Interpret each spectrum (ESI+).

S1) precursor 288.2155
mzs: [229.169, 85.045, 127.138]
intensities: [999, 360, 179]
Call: Ion formula probably C15H30NO4+. A better scan would help confirm this. Confidence 0.71. It comes off at 636 s.

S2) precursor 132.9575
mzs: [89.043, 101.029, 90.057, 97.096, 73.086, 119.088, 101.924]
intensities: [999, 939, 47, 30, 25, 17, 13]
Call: Likely inorganic or metal-containing ion. A better scan would help confirm this. Confidence 0.77. It comes off at 637 s.

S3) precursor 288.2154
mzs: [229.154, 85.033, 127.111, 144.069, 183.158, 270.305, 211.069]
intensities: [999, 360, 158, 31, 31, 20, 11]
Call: The ion is C15H30NO4+. Some main peaks are unassigned, so the spectrum may be mixed. It comes off at 637 s.

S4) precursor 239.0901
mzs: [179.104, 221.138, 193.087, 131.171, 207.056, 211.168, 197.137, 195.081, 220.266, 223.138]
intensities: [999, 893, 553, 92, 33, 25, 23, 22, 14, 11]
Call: The ion is C12H15O5+. A better scan would help confirm this. Some main peaks are unassigned, so the spectrum may be mixed. It comes off at 637 s.

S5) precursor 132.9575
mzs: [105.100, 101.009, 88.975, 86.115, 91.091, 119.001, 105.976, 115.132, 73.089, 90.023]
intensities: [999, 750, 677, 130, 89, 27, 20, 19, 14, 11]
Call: Likely inorganic or metal-containing ion. A better scan would help confirm this. Confidence 0.75. It comes off at 638 s.

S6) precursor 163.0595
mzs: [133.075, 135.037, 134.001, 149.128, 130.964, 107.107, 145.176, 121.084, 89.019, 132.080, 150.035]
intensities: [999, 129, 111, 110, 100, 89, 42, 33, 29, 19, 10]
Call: Ion formula probably C6H11O5+. A better scan would help confirm this. Some main peaks are unassigned, so the spectrum may be mixed. It comes off at 638 s.

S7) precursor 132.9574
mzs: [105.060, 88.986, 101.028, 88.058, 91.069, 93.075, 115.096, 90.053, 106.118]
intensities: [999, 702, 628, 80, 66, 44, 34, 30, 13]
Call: Likely inorganic or metal-containing ion. A better scan would help confirm this. Confidence 0.72. It comes off at 638 s.

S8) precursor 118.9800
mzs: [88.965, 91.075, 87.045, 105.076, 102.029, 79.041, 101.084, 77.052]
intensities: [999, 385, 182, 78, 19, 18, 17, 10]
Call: Likely inorganic or metal-containing ion. A better scan would help confirm this. Confidence 0.78. It comes off at 639 s.

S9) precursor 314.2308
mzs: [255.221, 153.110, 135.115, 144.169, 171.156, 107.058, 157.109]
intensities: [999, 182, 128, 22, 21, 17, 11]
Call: Ion formula probably C17H32NO4+. A better scan would help confirm this. Confidence 0.57. It comes off at 639 s.

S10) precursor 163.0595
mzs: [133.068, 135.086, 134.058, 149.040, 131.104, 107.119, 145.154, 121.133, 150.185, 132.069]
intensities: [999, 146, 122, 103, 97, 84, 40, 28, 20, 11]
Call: Ion formula probably C6H11O5+. A better scan would help confirm this. Some main peaks are unassigned, so the spectrum may be mixed. It comes off at 639 s.

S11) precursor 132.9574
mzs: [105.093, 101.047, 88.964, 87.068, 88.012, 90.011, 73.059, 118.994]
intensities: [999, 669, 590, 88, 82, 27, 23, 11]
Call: Likely inorganic or metal-containing ion. A better scan would help confirm this. Confidence 0.70. It comes off at 639 s.

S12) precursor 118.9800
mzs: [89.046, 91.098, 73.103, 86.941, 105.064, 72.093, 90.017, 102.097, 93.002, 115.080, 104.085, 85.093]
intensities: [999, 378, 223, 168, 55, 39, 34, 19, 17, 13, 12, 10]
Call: Likely inorganic or metal-containing ion. A better scan would help confirm this. Confidence 0.78. It comes off at 639 s.

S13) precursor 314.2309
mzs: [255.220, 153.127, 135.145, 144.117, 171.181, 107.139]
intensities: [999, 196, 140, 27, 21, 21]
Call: Ion formula probably C17H32NO4+. A better scan would help confirm this. Confidence 0.59. It comes off at 640 s.
Peak assignments: 153.127 C10H17O+

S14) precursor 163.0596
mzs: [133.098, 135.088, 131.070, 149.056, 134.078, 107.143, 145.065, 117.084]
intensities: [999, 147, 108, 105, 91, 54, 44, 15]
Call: Ion formula probably C6H11O5+. A better scan would help confirm this. Some main peaks are unassigned, so the spectrum may be mixed. It comes off at 640 s.

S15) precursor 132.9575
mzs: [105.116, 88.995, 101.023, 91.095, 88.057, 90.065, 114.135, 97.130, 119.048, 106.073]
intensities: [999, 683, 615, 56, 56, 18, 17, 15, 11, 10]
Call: Likely inorganic or metal-containing ion. A better scan would help confirm this. Confidence 0.59. It comes off at 640 s.

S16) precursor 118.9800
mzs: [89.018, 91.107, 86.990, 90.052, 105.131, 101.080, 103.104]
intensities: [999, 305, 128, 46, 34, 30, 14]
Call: Likely inorganic or metal-containing ion. A better scan would help confirm this. Confidence 0.78. It comes off at 640 s.

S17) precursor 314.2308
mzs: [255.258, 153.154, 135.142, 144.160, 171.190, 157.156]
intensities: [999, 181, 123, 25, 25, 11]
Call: Ion formula probably C17H32NO4+. A better scan would help confirm this. Some main peaks are unassigned, so the spectrum may be mixed. It comes off at 641 s.

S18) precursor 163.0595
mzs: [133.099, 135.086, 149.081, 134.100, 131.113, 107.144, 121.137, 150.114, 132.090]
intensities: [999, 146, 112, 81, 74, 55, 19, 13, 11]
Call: Ion formula probably C6H11O5+. A better scan would help confirm this. Some main peaks are unassigned, so the spectrum may be mixed. It comes off at 641 s.

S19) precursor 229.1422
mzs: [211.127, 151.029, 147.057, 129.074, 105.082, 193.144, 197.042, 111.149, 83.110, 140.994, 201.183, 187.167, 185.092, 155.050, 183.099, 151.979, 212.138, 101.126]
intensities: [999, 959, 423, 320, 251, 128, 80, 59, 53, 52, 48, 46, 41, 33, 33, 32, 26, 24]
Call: Ion formula probably C12H21O4+. A better scan would help confirm this. Some main peaks are unassigned, so the spectrum may be mixed. It comes off at 641 s.

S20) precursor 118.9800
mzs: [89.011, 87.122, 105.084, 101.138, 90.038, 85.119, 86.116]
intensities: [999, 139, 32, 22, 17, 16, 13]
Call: Likely inorganic or metal-containing ion. A better scan would help confirm this. Confidence 0.78. It comes off at 641 s.

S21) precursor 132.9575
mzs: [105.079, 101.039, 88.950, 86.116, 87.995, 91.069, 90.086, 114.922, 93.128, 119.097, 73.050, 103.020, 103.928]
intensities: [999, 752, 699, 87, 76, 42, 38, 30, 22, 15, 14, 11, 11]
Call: Likely inorganic or metal-containing ion. A better scan would help confirm this. Confidence 0.71. It comes off at 641 s.

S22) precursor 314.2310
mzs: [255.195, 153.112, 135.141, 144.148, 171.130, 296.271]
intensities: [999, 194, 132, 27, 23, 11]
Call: Ion formula probably C17H32NO4+. A better scan would help confirm this. Confidence 0.65. It comes off at 642 s.
Peak assignments: 255.195 C15H27O3+ (C2H5NO lost)

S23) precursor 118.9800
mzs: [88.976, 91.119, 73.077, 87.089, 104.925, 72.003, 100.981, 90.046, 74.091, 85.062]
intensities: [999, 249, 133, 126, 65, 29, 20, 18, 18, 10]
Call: Likely inorganic or metal-containing ion. A better scan would help confirm this. Confidence 0.78. It comes off at 642 s.

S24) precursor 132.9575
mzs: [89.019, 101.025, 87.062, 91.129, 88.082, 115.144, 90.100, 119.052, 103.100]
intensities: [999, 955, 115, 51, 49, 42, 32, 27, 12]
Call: Likely inorganic or metal-containing ion. A better scan would help confirm this. Confidence 0.53. It comes off at 642 s.

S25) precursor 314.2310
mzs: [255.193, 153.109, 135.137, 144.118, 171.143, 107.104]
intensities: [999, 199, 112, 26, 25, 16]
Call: Ion formula probably C17H32NO4+. A better scan would help confirm this. Confidence 0.65. It comes off at 643 s.
Peak assignments: 255.193 C15H27O3+ (C2H5NO lost)

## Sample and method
Organism or sample type: Homo sapiens
Mass spectrometer: LTQ Orbitrap Velos (Thermo Scientific)
Material: maternal plasma
Project: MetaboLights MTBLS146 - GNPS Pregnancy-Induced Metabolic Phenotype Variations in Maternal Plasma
